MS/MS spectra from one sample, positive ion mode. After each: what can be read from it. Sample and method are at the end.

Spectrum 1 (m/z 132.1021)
69.0705 = 7 C5H9+
86.0969 = 100 C5H12N+
Call: Tentatively Isoleucine, CCC(C)C(N)C(=O)O or a related isomer (C6H13NO2, [M+H]+). Likely class: Carboxylic acids and derivatives. Estimated probability 0.53. RT = 1.2 min CE 57.
Possible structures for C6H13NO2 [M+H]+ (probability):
- Isoleucine, CCC(C)C(N)C(=O)O: 0.26
- Leucine, CC(C)CC(N)C(=O)O: 0.09
- Norleucine, CCCCC(N)C(=O)O: 0.03
- something else: 0.62

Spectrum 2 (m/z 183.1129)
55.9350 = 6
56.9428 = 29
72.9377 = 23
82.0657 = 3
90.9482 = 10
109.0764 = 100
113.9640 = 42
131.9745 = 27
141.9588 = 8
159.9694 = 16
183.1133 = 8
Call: Likely inorganic or metal-containing ion. A better scan would help confirm this. Estimated probability 0.78. The spectrum may be mixed. RT = 1.3 min CE 57.

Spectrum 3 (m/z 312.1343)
70.0654 = 5 C4H8N+
72.9377 = 12
118.0651 = 5 C8H8N+
128.0624 = 9 C10H8+•
129.0702 = 12 C10H9+
139.1231 = 10
146.0607 = 8 C9H8NO+
154.0650 = 5 C11H8N+
156.0809 = 26 C11H10N+
167.0732 = 9 C12H9N+•
168.0808 = 9 C12H10N+
180.0809 = 8 C13H10N+
188.0706 = 5 C11H10NO2+
194.0967 = 8 C14H12N+
195.1131 = 11
197.0005 = 4
242.0228 = 10
243.0065 = 5
268.0382 = 6
284.0335 = 27
295.1082 = 38 C17H15N2O3+
312.1343 = 100 precursor
Call: Best ion formula, uncertain: C17H18N3O3+. The call may need more than this one scan. Estimated probability 0.82. RT = 1.5 min CE 57.

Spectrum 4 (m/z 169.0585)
69.9678 = 8
70.0657 = 42 C4H8N+
95.0853 = 11
104.0162 = 10
104.9378 = 8
125.0707 = 10
126.0529 = 12 C4H9NNaO2+
137.1075 = 14
151.0867 = 18
152.0324 = 25 C5H7NNaO3+
169.0585 = 100 precursor
Call: Ion C5H10N2NaO3+, likely [M+Na]+ of C5H10N2O3; structure open. Estimated probability 0.70. RT = 1.3 min CE 57.
Possible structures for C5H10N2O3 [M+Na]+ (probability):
- beta-Ureidoisobutyric acid, CC(CNC(N)=O)C(=O)O: 0.30
- 4-Ureido-butyric acid, NC(=O)NCCCC(=O)O: 0.04
- N-(Aminomethyl)succinamic acid, NCNC(=O)CCC(=O)O: 0.03
- something else: 0.63

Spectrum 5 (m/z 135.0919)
66.0344 = 10 C4H4N+
80.0500 = 4 C5H6N+
93.0451 = 1 C5H5N2+
107.0607 = 2 C6H7N2+
111.0557 = 2
120.0687 = 1 C7H8N2+•
125.0712 = 10
133.0763 = 1
135.0919 = 100 precursor
Call: Ion C8H11N2+, likely [M+H]+ of C8H10N2; structure open. Estimated probability 0.83. RT = 1.4 min CE 57.
Possible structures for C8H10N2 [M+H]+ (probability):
- 5,6,7,8-tetrahydroquinoxaline, c1cnc2c(n1)CCCC2: 0.13
- 2-Allyl-6-methylpyrazine, C=CCc1cncc(C)n1: 0.06
- something else: 0.81

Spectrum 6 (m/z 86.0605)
56.0501 = 4 C3H6N+
57.0579 = 1
58.0658 = 1 C3H8N+
68.0500 = 2 C4H6N+
69.0341 = 9 C4H5O+
69.0704 = 4
71.0735 = 11
86.0605 = 100 precursor
Call: Best ion formula, uncertain: C4H8NO+. Estimated probability 0.88. RT = 1.3 min CE 57.
Possible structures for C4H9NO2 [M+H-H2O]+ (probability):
- gamma-Aminobutyric acid, NCCCC(=O)O: 0.30
- something else: 0.70

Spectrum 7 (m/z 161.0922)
55.0548 = 18 C4H7+
57.0580 = 2
72.0813 = 100 C4H10N+ valine immonium
115.0868 = 9 C5H11N2O+
118.0864 = 15 C5H12NO2+
Call: Likely N-carbamoyl-valine, CC(C)C(NC(N)=O)C(=O)O (C6H12N2O3, [M+H]+). Likely class: Carboxylic acids and derivatives. Estimated probability 0.80. RT = 1.3 min CE 57.
Possible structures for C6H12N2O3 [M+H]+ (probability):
- N-carbamoyl-valine, CC(C)C(NC(N)=O)C(=O)O: 0.80
- something else: 0.20

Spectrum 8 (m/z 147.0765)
64.9278 = 48
69.0340 = 7 C4H5O+
86.0605 = 100 C4H8NO+
87.0445 = 5 C4H7O2+
123.9646 = 47
Call: Tentatively 4-Ureido-butyric acid, NC(=O)NCCCC(=O)O (C5H10N2O3, [M+H]+). Estimated probability 0.50. RT = 1.2 min CE 57.
Possible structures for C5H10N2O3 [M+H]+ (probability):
- 4-Ureido-butyric acid, NC(=O)NCCCC(=O)O: 0.50
- something else: 0.50

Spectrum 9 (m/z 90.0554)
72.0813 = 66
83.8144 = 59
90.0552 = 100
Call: Best ion formula, uncertain: C3H8NO2+. A better scan would help confirm this. RT = 1.5 min CE 57.

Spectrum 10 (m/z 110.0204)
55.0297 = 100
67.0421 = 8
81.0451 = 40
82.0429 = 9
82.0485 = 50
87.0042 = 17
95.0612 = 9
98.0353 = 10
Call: Likely magnesium adduct ion: MgC2H4N3O+. A better scan would help confirm this. Estimated probability 0.90. The spectrum may be mixed. RT = 1.5 min CE 57.

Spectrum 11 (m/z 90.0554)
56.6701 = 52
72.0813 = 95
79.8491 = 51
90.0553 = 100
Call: Best ion formula, uncertain: C3H8NO2+. A better scan would help confirm this. Some main peaks are unassigned, so the spectrum may be mixed. RT = 1.3 min CE 57.

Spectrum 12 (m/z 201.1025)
53.0392 = 5 C4H5+
55.0549 = 8 C4H7+
56.0501 = 11 C3H6N+
72.0813 = 45
91.0547 = 12 C7H7+
93.0705 = 9 C7H9+
95.0496 = 13 C6H7O+
98.0971 = 3
102.0553 = 26
103.0547 = 14 C8H7+
105.0450 = 5 C6H5N2+
108.0450 = 2
115.9799 = 2
121.0651 = 100 C8H9O+
125.0714 = 3
131.9742 = 5
149.9845 = 5
177.9803 = 4
201.1026 = 8 precursor
Call: Best ion formula, uncertain: C12H13N2O+. Estimated probability 0.66. The spectrum may be mixed. RT = 1.3 min CE 57.

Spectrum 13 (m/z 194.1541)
55.0185 = 1 C3H3O+
55.0549 = 1 C4H7+
67.0548 = 4 C5H7+
69.0339 = 1 C4H5O+
70.0658 = 5 C4H8N+
79.0547 = 2 C6H7+
81.0703 = 3 C6H9+
82.0655 = 1 C5H8N+
84.0810 = 2 C5H10N+
86.0604 = 1 C4H8NO+
91.0544 = 2 C7H7+
93.0704 = 2 C7H9+
95.0495 = 1 C6H7O+
95.0858 = 1 C7H11+
96.0810 = 1 C6H10N+
98.0606 = 3 C5H8NO+
98.0968 = 1 C6H12N+
109.0762 = 1
110.0602 = 1 C6H8NO+
125.0710 = 3
156.0653 = 2
194.1540 = 100 precursor
Call: Ion C12H20NO+, likely [M+H]+ of C12H19NO; structure open. Estimated probability 0.82. RT = 1.4 min CE 57.
Possible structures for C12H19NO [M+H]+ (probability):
- 1-azatricyclo[7.3.1.05,13]tridecan-2-one, O=C1CCC2CCCC3CCCN1C32: 0.15
- 4-methyl-9-azatricyclo[7.3.0.03,5]dodecan-8-one, CC1C2CCC(=O)N3CCCC3CC12: 0.06
- C=CCC1CCCC(=O)N2CCCC12: 0.05
- something else: 0.74

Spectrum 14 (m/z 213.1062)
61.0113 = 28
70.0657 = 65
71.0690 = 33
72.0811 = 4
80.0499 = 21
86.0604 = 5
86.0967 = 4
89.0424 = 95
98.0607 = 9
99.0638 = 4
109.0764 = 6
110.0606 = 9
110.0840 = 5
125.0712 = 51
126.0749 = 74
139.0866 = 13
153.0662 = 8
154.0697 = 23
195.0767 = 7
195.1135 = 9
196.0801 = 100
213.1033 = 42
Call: Composition C9H14N3O3+; not identified further. The selected precursor is its M+1 isotope peak. RT = 1.4 min CE 57.

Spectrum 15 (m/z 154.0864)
56.0501 = 3 C3H6N+
60.0561 = 1
65.0391 = 1
67.0546 = 3 C5H7+
79.0547 = 1
80.0500 = 3 C5H6N+
84.0813 = 54 C5H10N+
91.0545 = 1
93.0577 = 2
94.0654 = 2
95.0494 = 2 C6H7O+
96.0641 = 2
108.0445 = 2 C6H6NO+
108.0811 = 13 C7H10N+
109.0525 = 5
118.0655 = 1
124.0761 = 7 C7H10NO+
126.0913 = 3 C7H12NO+
126.1027 = 6
136.0759 = 25 C8H10NO+
154.0861 = 100 precursor
Call: Ion C8H12NO2+, likely [M+H]+ of C8H11NO2; structure open. Estimated probability 0.70. RT = 1.5 min CE 57.

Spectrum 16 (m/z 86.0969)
56.0502 = 25 C3H6N+
57.0580 = 11
58.0657 = 8 C3H8N+
68.0501 = 9
69.0340 = 63
69.0704 = 28 C5H9+
70.0657 = 4 C4H8N+
71.0735 = 66
79.0402 = 3
86.0969 = 100 precursor
Call: Best ion formula, uncertain: C5H12N+. Estimated probability 0.67. The spectrum may be mixed. RT = 1.3 min CE 57.
Possible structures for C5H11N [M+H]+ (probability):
- 3-methylbut-1-en-1-amine, CC(C)C=CN: 0.11
- Piperidine, C1CCNCC1: 0.07
- 2-ethyl-1-methylaziridine, CCC1CN1C: 0.04
- something else: 0.78

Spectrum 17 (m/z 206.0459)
56.0501 = 4 C3H6N+
71.0734 = 4
82.0656 = 3 C5H8N+
86.0604 = 4 C4H8NO+
86.0969 = 15 C5H12N+
100.0218 = 2 C4H6NS+
100.0761 = 16 C5H10NO+
102.0556 = 3 C4H8NO2+
111.0482 = 1
116.0529 = 1
126.0892 = 2 C5H13NNaO+ (piece *OCC[N+](C)(C)C)
142.0870 = 2
146.0812 = 6
146.9725 = 26 C2H4NaO4S+
147.0635 = 2
160.0969 = 7
188.0920 = 4
206.0460 = 100 precursor
Call: Likely choline sulfate, C[N+](C)(C)CCOS(=O)(=O)[O-] (C5H13NO4S, [M+Na]+). Likely class: Organic sulfuric acids and derivatives. Estimated probability 0.72. RT = 1.5 min CE 57.
Possible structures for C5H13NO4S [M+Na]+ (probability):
- choline sulfate, C[N+](C)(C)CCOS(=O)(=O)[O-]: 0.72
- something else: 0.28

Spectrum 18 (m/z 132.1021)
69.0704 = 6 C5H9+
86.0969 = 100 C5H12N+
132.1023 = 2 precursor
Call: Ion C6H14NO2+, likely [M+H]+ of C6H13NO2; structure open. Estimated probability 0.77. RT = 1.3 min CE 57.
Possible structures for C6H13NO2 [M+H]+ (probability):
- Leucine, CC(C)CC(N)C(=O)O: 0.17
- Isoleucine, CCC(C)C(N)C(=O)O: 0.07
- Norleucine, CCCCC(N)C(=O)O: 0.04
- something else: 0.72

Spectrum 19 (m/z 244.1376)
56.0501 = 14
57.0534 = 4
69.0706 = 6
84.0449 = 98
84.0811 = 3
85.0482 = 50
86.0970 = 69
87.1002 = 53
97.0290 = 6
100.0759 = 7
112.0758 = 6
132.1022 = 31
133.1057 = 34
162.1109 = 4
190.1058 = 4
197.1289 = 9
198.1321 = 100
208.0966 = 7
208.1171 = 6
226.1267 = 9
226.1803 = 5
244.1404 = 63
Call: Composition C11H19N2O4+; not identified further. The selected precursor is its M+1 isotope peak. RT = 1.5 min CE 57.

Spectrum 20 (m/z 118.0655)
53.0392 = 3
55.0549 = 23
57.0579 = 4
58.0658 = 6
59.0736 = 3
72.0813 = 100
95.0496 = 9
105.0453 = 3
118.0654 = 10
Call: Composition C8H8N+; not identified further. A better scan would help confirm this. Some main peaks are unassigned, so the spectrum may be mixed. The spectrum may be mixed. RT = 1.4 min CE 57.

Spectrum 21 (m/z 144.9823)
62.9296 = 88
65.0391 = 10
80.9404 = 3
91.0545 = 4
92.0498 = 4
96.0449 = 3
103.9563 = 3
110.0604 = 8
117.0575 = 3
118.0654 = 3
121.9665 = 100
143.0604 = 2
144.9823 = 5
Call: Likely inorganic or metal-containing ion. A better scan would help confirm this. Estimated probability 0.78. RT = 1.5 min CE 57.

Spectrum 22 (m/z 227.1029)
56.0501 = 3
70.0657 = 100 C4H8N+
84.0449 = 35 C4H6NO+
105.0703 = 4
125.0711 = 5 C6H9N2O+
154.0658 = 4
181.0972 = 28 C9H13N2O2+
199.0869 = 11
209.0924 = 41 C10H13N2O3+
227.1040 = 19 precursor
Call: Tentatively Cyclo(Pro-Glu), O=C(O)CCC1NC(=O)C2CCCN2C1=O or a related isomer (C10H14N2O4, [M+H]+). Likely class: Carboxylic acids and derivatives. Estimated probability 0.59. RT = 1.4 min CE 57.
Possible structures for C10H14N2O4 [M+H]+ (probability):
- Cyclo(Pro-Glu), O=C(O)CCC1NC(=O)C2CCCN2C1=O: 0.59
- CC(C(=O)O)N1CC(=O)N2CCCC2C1=O: 0.03
- something else: 0.38

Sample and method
Mass spectrometer: Thermo Q Exactive HF hybrid Orbitrap
Run details: dose: 20 µM; material: bacterial growth medium; treatment: Rizatriptanbenzoate; run type: medium control; medium: Brain Heart Infusion; sample source: bacterial growth media
Project: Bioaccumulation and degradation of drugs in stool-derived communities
